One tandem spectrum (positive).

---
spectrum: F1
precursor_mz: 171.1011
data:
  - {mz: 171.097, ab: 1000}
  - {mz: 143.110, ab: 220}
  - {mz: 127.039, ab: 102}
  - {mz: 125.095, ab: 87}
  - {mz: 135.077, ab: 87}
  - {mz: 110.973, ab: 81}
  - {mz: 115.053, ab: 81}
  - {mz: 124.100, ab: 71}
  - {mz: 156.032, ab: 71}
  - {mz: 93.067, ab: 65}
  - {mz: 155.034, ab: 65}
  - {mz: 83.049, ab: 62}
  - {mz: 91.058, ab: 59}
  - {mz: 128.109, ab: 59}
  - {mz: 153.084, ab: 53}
Mass differences fit CH2O2 to 125.095. Fragments with one fitting formula: 127.039 C6H7O3+, 83.049 C5H7O+. Eluted at 2.0 min.
